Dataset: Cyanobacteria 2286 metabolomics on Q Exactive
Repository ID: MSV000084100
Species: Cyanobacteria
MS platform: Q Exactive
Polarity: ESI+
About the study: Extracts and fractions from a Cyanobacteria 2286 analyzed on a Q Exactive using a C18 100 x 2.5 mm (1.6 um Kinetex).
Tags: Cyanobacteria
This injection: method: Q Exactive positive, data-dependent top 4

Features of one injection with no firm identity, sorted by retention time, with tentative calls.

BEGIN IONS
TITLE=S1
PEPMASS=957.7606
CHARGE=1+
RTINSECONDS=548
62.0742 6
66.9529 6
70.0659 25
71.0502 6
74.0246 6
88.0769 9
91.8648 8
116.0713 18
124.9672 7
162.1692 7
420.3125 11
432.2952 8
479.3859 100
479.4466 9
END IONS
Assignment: The ion at 479.3859 would be the monomer if this is a proton-bound dimer. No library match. No formula scored well. Small ions: 116.0713 C5H10NO2+, 74.0246 C2H4NO2+, 71.0502 C4H7O+, 70.0659 C4H8N+. Often a marker: 70.0659 (proline immonium); isomers are possible.

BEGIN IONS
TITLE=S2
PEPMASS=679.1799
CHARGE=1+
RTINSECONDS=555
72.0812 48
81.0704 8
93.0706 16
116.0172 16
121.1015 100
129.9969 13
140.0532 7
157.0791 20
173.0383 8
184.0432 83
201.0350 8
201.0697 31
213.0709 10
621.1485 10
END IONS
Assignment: Best ion formula, uncertain: C28H41Cl2N4O7S2+.
Annotated peaks: 184.0432 = C8H10NO2S+; 140.0532 = C7H10NS+; 129.9969 = C4H4NO2S+; 121.1015 = C9H13+; 116.0172 = C4H6NOS+; 93.0706 = C7H9+; 81.0704 = C6H9+; 72.0812 = C4H10N+
Chance of each structure for C28H40Cl2N4O7S2 [M+H]+: CC(C)C1NC(=O)CNC(=O)C2CSC(=N2)C(C(C)(C)O)OC(=O)C(C)(C)C(CCCC(C)(Cl)Cl)OC(=O)c2csc1n2, p=0.10; not listed, p=0.90

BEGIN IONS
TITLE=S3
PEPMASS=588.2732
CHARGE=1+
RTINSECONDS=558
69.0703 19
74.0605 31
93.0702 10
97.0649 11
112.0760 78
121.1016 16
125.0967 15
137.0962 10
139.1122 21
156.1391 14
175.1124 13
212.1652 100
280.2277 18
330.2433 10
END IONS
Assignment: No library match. Formula candidates: C31H43NO8P+ (score 0.13, explains 100%). Small ions: 156.1391 C9H18NO+, 139.1122 C9H15O+, 125.0967 C8H13O+, 121.1016 C9H13+, 93.0702 C7H9+, 74.0605 C3H8NO+, 69.0703 C5H9+.

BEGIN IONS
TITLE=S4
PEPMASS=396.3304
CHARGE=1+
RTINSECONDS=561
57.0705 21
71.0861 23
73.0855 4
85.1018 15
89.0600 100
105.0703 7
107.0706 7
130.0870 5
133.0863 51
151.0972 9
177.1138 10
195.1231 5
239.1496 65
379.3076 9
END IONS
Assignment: [M+NH4]+ of C20H42O6; a weak lead is 2-[2-[2-[2-(2-decoxyethoxy)ethoxy]ethoxy]ethoxy]ethanol, CCCCCCCCCCOCCOCCOCCOCCOCCO or something close to it. Likely class: Organooxygen compounds.
Annotated peaks: 379.3076 = C20H43O6+ (loss of NH3); 239.1496 = C10H23O6+; 195.1231 = C8H19O5+; 151.0972 = C6H15O4+; 133.0863 = C6H13O3+; 107.0706 = C4H11O3+; 105.0703 = C8H9+; 89.0600 = C4H9O2+; 85.1018 = C6H13+; 71.0861 = C5H11+; 57.0705 = C4H9+
Chance of each structure for C20H42O6 [M+NH4]+: 2-[2-[2-[2-(2-decoxyethoxy)ethoxy]ethoxy]ethoxy]ethanol, CCCCCCCCCCOCCOCCOCCOCCOCCO, p=0.51; CCCCC(C)CCCCOCCOCCOCCOCCOCCO, p=0.06; CCCCCCC(C)CCOCCOCCOCCOCCOCCO, p=0.05; CC(C)CCCCCCCOCCOCCOCCOCCOCCO, p=0.04; CCCCCC(C)CCCOCCOCCOCCOCCOCCO, p=0.04; not listed, p=0.30

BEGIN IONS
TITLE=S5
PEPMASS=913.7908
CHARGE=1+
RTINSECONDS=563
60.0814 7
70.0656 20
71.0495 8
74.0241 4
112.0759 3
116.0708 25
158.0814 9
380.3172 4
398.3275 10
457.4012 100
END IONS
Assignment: The ion at 457.4012 would be the monomer if this is a proton-bound dimer. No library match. No formula scored well. Small ions: 116.0708 C5H10NO2+, 71.0495 C4H7O+, 70.0656 C4H8N+, 60.0814 C3H10N+. Often a marker: 70.0656 (proline immonium); isomers are possible.

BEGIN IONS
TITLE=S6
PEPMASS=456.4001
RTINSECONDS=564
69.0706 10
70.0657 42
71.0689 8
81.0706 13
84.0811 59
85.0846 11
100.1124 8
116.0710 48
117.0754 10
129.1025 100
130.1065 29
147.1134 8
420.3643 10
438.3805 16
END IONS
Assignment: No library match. No formula scored well. Small ions: 116.0710 C5H10NO2+, 100.1124 C6H14N+, 84.0811 C5H10N+, 81.0706 C6H9+, 70.0657 C4H8N+, 69.0706 C5H9+. Often a marker: 84.0811 (lysine or pipecolate immonium), 70.0657 (proline immonium); isomers are possible.

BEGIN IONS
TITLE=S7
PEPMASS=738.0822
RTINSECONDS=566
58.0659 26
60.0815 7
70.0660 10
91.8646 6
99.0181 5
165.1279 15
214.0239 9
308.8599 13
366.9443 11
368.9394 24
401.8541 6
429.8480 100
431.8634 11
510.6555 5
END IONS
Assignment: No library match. No formula scored well. Small ions: 70.0660 C4H8N+, 60.0815 C3H10N+, 58.0659 C3H8N+.

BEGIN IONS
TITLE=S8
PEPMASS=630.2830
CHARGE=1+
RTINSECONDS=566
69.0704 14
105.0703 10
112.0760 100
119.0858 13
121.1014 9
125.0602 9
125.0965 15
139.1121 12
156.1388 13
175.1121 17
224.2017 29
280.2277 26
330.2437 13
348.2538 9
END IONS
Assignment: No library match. No formula scored well. Small ions: 125.0602 C7H9O2+, 121.1014 C9H13+, 119.0858 C9H11+, 105.0703 C8H9+, 69.0704 C5H9+.

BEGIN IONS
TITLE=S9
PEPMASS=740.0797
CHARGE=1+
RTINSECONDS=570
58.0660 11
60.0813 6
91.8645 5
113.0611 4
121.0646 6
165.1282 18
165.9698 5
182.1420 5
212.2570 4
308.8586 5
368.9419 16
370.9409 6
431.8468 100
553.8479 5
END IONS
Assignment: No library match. No formula scored well. Small ions: 165.1282 C11H17O+, 60.0813 C3H10N+, 58.0660 C3H8N+.

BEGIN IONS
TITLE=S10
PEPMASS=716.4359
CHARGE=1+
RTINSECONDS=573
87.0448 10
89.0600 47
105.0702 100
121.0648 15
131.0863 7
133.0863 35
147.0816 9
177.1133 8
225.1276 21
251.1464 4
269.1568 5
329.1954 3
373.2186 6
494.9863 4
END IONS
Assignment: Best ion formula, uncertain: C40H62NO10+.
Annotated peaks: 373.2186 = C26H29O2+; 225.1276 = C16H17O+; 147.0816 = C10H11O+; 131.0863 = C10H11+; 121.0648 = C8H9O+; 105.0702 = C8H9+; 87.0448 = C4H7O2+

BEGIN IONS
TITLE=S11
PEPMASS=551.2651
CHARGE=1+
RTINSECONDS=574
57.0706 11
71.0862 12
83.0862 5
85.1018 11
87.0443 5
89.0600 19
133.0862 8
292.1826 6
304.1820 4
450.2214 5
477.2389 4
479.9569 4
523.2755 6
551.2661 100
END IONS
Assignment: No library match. No formula scored well. Small ions: 89.0600 C4H9O2+, 87.0443 C4H7O2+, 85.1018 C6H13+, 83.0862 C6H11+, 71.0862 C5H11+, 57.0706 C4H9+. Often a marker: 89.0600 (polyethylene glycol unit); isomers are possible.

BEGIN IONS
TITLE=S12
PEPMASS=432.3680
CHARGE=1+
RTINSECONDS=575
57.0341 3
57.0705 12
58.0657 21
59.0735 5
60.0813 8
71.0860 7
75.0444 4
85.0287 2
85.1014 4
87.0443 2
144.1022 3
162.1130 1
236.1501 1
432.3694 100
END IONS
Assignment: Best ion formula, uncertain: C24H50NO5+.
Annotated peaks: 432.3694 = C24H50NO5+ precursor; 236.1501 = C10H22NO5+; 162.1130 = C7H16NO3+; 144.1022 = C7H14NO2+; 87.0443 = C4H7O2+; 85.1014 = C6H13+; 85.0287 = C4H5O2+; 75.0444 = C3H7O2+; 71.0860 = C5H11+; 60.0813 = C3H10N+; 58.0657 = C3H8N+; 57.0705 = C4H9+; 57.0341 = C3H5O+

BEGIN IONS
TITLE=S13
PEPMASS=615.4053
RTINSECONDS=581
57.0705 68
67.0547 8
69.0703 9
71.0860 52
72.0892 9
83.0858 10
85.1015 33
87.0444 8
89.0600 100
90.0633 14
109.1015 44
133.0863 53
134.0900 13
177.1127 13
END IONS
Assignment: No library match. No formula scored well. Small ions: 109.1015 C8H13+, 89.0600 C4H9O2+, 87.0444 C4H7O2+, 85.1015 C6H13+, 83.0858 C6H11+, 71.0860 C5H11+, 69.0703 C5H9+, 67.0547 C5H7+, 57.0705 C4H9+. Often a marker: 89.0600 (polyethylene glycol unit); isomers are possible.

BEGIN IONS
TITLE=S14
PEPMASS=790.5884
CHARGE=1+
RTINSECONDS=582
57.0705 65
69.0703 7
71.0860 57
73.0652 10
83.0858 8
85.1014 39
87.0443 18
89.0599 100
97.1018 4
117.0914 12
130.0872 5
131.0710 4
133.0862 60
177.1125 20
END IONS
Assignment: Likely formula C39H80O14 ([M+NH4]+, ion C39H84NO14+). Likely class: Organooxygen compounds.
Annotated peaks: 177.1125 = C8H17O4+; 133.0862 = C6H13O3+; 131.0710 = C6H11O3+; 117.0914 = C6H13O2+; 97.1018 = C7H13+; 89.0599 = C4H9O2+; 87.0443 = C4H7O2+; 85.1014 = C6H13+; 83.0858 = C6H11+; 73.0652 = C4H9O+; 71.0860 = C5H11+; 69.0703 = C5H9+; 57.0705 = C4H9+
Chance of each structure for C39H80O14 [M+NH4]+: CCCCCCCCCCCCCOCCOCCOCCOCCOCCOCCOCCOCCOCCOCCOCCOCCOCCO, p=0.26; CC(C)CCCCCCCCCCOCCOCCOCCOCCOCCOCCOCCOCCOCCOCCOCCOCCOCCO, p=0.05; not listed, p=0.69

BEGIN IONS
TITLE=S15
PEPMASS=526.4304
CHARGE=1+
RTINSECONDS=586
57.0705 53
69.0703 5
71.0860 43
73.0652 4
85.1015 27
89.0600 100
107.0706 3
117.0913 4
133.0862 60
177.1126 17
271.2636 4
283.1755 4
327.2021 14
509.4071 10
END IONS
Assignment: [M+NH4]+ of C27H56O8; a weak lead is CCCCCCCCCCCCCOCCOCCOCCOCCOCCOCCOCCO or something close to it. Likely class: Organooxygen compounds.
Annotated peaks: 509.4071 = C27H57O8+ (loss of NH3); 327.2021 = C14H31O8+; 271.2636 = C17H35O2+; 85.1015 = C6H13+; 71.0860 = C5H11+; 69.0703 = C5H9+; 57.0705 = C4H9+
Chance of each structure for C27H56O8 [M+NH4]+: CCCCCCCCCCCCCOCCOCCOCCOCCOCCOCCOCCO, p=0.69; CC(C)CCCCCCCCCCOCCOCCOCCOCCOCCOCCOCCO, p=0.04; not listed, p=0.27

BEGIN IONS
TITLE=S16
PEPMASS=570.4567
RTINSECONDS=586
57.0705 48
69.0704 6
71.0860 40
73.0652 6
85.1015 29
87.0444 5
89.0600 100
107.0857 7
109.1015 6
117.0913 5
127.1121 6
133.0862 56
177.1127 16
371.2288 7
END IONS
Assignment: [M+NH4]+ of C29H60O9; a weak lead is CCCCCCCCCCCCCOCCOCCOCCOCCOCCOCCOCCOCCO or something close to it. Likely class: Organooxygen compounds.
Annotated peaks: 371.2288 = C16H35O9+; 177.1127 = C8H17O4+; 133.0862 = C6H13O3+; 127.1121 = C8H15O+; 117.0913 = C6H13O2+; 109.1015 = C8H13+; 107.0857 = C8H11+; 89.0600 = C4H9O2+; 87.0444 = C4H7O2+; 85.1015 = C6H13+; 73.0652 = C4H9O+; 71.0860 = C5H11+; 69.0704 = C5H9+; 57.0705 = C4H9+
Chance of each structure for C29H60O9 [M+NH4]+: CCCCCCCCCCCCCOCCOCCOCCOCCOCCOCCOCCOCCO, p=0.41; CC(C)CCCCCCCCCCOCCOCCOCCOCCOCCOCCOCCOCCO, p=0.10; not listed, p=0.49

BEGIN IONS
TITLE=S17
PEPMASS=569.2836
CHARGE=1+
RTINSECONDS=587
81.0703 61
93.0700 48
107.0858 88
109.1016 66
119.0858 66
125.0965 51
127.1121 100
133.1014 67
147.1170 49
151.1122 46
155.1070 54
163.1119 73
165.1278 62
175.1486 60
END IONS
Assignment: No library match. Formula candidates: C25H45O14+ (score 0.31, explains 100%). Small ions: 147.1170 C11H15+, 133.1014 C10H13+, 119.0858 C9H11+, 109.1016 C8H13+, 107.0858 C8H11+, 93.0700 C7H9+, 81.0703 C6H9+.

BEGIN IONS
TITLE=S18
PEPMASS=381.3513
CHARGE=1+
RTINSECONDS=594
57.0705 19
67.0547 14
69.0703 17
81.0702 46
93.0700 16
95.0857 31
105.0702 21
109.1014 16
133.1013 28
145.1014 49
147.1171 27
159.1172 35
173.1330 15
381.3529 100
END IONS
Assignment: Likely formula C28H48O2 ([M+H-2H2O]+, ion C28H45+). Likely class: Steroids and steroid derivatives.
Annotated peaks: 381.3529 = C28H45+ precursor; 173.1330 = C13H17+; 159.1172 = C12H15+; 147.1171 = C11H15+; 145.1014 = C11H13+; 133.1013 = C10H13+; 109.1014 = C8H13+; 105.0702 = C8H9+; 95.0857 = C7H11+; 93.0700 = C7H9+; 81.0702 = C6H9+; 69.0703 = C5H9+; 67.0547 = C5H7+; 57.0705 = C4H9+
Chance of each structure for C28H48O2 [M+H-2H2O]+: CC(C)C(C)CCC(C)C1CCC2C3C(O)C=C4CC(O)CCC4(C)C3CCC12C, p=0.10; not listed, p=0.90

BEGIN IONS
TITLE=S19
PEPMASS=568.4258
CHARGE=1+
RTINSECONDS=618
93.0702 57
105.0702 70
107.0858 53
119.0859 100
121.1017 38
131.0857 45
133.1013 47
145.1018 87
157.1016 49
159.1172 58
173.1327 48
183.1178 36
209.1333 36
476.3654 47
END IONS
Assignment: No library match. No formula scored well. Small ions: 173.1327 C13H17+, 159.1172 C12H15+, 157.1016 C12H13+, 145.1018 C11H13+, 133.1013 C10H13+, 131.0857 C10H11+, 121.1017 C9H13+, 119.0859 C9H11+, 107.0858 C8H11+, 105.0702 C8H9+, 93.0702 C7H9+.

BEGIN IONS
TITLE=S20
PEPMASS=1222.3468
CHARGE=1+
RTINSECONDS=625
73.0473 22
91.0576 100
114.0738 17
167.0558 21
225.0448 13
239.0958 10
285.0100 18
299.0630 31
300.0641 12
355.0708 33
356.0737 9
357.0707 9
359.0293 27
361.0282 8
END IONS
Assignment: Reads as siloxane background ion.

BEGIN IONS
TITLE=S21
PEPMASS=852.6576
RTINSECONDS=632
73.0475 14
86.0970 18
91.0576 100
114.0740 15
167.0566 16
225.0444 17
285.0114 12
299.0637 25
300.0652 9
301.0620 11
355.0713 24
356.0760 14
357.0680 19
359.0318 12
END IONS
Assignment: Reads as siloxane background ion.

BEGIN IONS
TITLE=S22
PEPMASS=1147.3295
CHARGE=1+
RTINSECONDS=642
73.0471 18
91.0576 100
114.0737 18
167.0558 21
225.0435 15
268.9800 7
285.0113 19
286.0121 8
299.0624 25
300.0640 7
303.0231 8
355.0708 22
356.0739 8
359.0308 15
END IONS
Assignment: Reads as siloxane background ion.
